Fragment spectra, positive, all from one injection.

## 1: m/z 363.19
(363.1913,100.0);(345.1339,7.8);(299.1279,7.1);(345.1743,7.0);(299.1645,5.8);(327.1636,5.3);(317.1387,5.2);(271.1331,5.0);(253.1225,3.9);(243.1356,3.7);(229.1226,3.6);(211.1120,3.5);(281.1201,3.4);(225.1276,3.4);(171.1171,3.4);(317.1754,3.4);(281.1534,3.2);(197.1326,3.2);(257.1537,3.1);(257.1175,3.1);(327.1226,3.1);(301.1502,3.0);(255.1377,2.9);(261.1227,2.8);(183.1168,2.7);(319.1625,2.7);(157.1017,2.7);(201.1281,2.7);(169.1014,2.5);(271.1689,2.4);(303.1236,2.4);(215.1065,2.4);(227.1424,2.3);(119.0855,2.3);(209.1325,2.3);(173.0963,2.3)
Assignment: Reads as calcium adduct ion (CaC13H34NO6Na+). Confidence 0.71. It comes off at 315 s.

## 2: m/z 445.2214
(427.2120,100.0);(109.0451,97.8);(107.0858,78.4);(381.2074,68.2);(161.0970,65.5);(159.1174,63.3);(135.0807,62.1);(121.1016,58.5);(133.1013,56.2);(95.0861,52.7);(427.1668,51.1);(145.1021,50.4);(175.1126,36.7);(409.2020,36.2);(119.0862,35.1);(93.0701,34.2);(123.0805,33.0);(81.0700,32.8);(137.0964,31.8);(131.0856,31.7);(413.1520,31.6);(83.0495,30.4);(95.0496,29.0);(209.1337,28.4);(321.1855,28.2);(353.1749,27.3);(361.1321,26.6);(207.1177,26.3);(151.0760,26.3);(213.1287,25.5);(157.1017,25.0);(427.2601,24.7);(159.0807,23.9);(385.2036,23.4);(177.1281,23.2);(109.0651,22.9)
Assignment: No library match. Formula: undetermined. Small ions: 159.1174 C12H15+, 151.0760 C9H11O2+, 137.0964 C9H13O+, 135.0807 C9H11O+, 133.1013 C10H13+, 131.0856 C10H11+, 123.0805 C8H11O+, 121.1016 C9H13+, 119.0862 C9H11+, 109.0651 C7H9O+, 107.0858 C8H11+, 95.0861 C7H11+, 95.0496 C6H7O+, 93.0701 C7H9+, 83.0495 C5H7O+, 81.0700 C6H9+. It comes off at 457 s.

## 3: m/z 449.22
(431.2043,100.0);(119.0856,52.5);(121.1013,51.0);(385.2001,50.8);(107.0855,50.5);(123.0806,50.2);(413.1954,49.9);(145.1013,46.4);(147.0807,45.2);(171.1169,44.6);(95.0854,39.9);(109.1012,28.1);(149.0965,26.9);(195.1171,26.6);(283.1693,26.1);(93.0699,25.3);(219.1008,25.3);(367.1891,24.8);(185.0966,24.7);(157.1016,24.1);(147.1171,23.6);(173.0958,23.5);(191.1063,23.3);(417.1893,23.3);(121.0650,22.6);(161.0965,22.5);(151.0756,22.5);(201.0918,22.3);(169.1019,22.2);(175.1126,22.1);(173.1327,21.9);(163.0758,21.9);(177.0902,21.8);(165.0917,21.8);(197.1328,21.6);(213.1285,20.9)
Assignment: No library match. Formula: undetermined. Small ions: 173.1327 C13H17+, 171.1169 C13H15+, 169.1019 C13H13+, 165.0917 C10H13O2+, 149.0965 C10H13O+, 147.1171 C11H15+, 123.0806 C8H11O+, 121.1013 C9H13+, 121.0650 C8H9O+, 119.0856 C9H11+, 109.1012 C8H13+, 107.0855 C8H11+, 95.0854 C7H11+, 93.0699 C7H9+. It comes off at 461 s.

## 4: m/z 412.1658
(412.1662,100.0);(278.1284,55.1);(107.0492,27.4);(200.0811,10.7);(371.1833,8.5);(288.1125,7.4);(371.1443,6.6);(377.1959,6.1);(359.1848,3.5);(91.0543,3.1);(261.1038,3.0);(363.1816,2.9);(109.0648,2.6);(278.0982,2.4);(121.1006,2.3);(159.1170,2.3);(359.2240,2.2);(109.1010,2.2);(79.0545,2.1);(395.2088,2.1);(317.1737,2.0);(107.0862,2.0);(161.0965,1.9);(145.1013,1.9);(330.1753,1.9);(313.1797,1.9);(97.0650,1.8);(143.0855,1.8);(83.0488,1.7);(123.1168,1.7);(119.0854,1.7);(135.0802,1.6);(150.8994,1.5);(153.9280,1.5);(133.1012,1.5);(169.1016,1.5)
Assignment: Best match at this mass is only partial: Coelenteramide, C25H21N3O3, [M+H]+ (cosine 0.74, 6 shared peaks). Formula: undetermined. Small ions: 107.0492 C7H7O+, 91.0543 C7H7+. It comes off at 476 s.

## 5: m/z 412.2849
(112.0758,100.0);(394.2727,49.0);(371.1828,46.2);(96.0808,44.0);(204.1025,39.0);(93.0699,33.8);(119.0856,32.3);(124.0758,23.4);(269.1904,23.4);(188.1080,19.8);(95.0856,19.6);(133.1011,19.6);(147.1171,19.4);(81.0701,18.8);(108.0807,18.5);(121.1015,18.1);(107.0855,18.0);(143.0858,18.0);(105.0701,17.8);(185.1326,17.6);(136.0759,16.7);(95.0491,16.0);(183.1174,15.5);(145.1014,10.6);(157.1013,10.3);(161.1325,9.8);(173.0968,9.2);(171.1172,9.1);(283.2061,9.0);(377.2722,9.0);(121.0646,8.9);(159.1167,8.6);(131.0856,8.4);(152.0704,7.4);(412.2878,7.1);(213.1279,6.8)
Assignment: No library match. Formula: undetermined. Small ions: 171.1172 C13H15+, 161.1325 C12H17+, 159.1167 C12H15+, 147.1171 C11H15+, 143.0858 C11H11+, 136.0759 C8H10NO+, 133.1011 C10H13+, 131.0856 C10H11+, 124.0758 C7H10NO+, 121.1015 C9H13+, 119.0856 C9H11+, 112.0758 C6H10NO+, 108.0807 C7H10N+, 107.0855 C8H11+, 105.0701 C8H9+, 96.0808 C6H10N+, 95.0856 C7H11+, 95.0491 C6H7O+, 93.0699 C7H9+, 81.0701 C6H9+. Possible markers: 136.0759 (tyrosine immonium). It comes off at 573 s.

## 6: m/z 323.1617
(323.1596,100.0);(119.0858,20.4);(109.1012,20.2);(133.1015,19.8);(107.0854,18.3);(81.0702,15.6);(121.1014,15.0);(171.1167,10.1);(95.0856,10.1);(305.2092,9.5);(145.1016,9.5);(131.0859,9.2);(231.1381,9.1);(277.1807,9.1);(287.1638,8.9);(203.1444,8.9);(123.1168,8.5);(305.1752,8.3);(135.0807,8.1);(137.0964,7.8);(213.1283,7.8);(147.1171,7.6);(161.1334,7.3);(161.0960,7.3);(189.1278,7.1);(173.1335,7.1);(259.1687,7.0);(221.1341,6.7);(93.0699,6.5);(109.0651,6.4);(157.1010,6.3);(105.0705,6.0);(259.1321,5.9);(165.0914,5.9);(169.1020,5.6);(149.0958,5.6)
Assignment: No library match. Formula: undetermined. Small ions: 171.1167 C13H15+, 169.1020 C13H13+, 147.1171 C11H15+, 137.0964 C9H13O+, 135.0807 C9H11O+, 133.1015 C10H13+, 131.0859 C10H11+, 123.1168 C9H15+, 121.1014 C9H13+, 119.0858 C9H11+, 109.1012 C8H13+, 109.0651 C7H9O+, 107.0854 C8H11+, 105.0705 C8H9+, 95.0856 C7H11+, 93.0699 C7H9+, 81.0702 C6H9+. It comes off at 583 s.

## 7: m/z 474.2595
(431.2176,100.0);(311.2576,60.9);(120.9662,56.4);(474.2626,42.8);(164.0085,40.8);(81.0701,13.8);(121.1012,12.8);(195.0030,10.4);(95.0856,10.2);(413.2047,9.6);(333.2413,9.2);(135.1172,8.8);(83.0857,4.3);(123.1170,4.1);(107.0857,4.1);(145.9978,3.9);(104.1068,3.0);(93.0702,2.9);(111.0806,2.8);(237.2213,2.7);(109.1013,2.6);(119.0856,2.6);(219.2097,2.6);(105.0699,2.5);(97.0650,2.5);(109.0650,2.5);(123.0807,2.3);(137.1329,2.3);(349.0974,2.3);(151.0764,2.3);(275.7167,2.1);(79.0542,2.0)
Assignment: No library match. Formula: undetermined. Small ions: 135.1172 C10H15+, 121.1012 C9H13+, 95.0856 C7H11+, 81.0701 C6H9+. It comes off at 587 s.

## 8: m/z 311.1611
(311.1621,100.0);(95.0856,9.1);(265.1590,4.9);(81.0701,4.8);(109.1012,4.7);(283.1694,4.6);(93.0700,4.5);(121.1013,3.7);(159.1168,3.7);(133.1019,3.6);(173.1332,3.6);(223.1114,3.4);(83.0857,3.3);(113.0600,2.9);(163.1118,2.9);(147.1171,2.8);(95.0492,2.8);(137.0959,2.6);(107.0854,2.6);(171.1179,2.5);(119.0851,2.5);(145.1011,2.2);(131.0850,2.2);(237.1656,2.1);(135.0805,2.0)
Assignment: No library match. Formula: undetermined. Small ions: 173.1332 C13H17+, 163.1118 C11H15O+, 159.1168 C12H15+, 147.1171 C11H15+, 135.0805 C9H11O+, 133.1019 C10H13+, 131.0850 C10H11+, 121.1013 C9H13+, 119.0851 C9H11+, 113.0600 C6H9O2+, 109.1012 C8H13+, 107.0854 C8H11+, 95.0856 C7H11+, 95.0492 C6H7O+, 93.0700 C7H9+, 83.0857 C6H11+, 81.0701 C6H9+. It comes off at 619 s.

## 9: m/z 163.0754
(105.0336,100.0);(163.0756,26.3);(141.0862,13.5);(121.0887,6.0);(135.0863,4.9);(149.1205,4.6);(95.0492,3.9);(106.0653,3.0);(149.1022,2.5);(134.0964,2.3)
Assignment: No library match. Formula: undetermined. It comes off at 626 s.

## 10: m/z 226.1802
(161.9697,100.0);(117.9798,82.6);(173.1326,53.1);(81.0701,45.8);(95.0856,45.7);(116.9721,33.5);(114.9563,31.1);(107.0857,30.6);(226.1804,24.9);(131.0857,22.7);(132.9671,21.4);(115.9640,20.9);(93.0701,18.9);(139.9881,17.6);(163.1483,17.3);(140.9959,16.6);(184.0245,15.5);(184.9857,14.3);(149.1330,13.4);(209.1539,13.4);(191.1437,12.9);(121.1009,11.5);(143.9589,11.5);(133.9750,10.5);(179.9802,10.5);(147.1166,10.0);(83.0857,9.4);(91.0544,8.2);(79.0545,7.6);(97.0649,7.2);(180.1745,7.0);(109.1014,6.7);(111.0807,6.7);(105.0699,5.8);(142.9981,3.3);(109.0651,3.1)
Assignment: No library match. Formula: undetermined. Small ions: 163.1483 C12H19+, 149.1330 C11H17+, 121.1009 C9H13+, 111.0807 C7H11O+, 109.1014 C8H13+, 107.0857 C8H11+, 97.0649 C6H9O+, 95.0856 C7H11+, 93.0701 C7H9+, 83.0857 C6H11+, 81.0701 C6H9+, 79.0545 C6H7+. It comes off at 679 s.

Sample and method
Source given for the study: environmental samples
Mass spectrometer: Q Exactive
Preparation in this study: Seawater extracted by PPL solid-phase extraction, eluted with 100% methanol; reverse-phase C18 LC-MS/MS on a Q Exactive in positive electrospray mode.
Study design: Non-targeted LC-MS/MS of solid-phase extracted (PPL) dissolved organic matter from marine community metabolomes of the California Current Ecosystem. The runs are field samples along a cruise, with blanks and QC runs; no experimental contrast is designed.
Sample metadata: method: C18 reverse phase, positive ESI, Q Exactive; extract: PPL solid-phase extraction, methanol elution; material: seawater dissolved organic matter
Dataset: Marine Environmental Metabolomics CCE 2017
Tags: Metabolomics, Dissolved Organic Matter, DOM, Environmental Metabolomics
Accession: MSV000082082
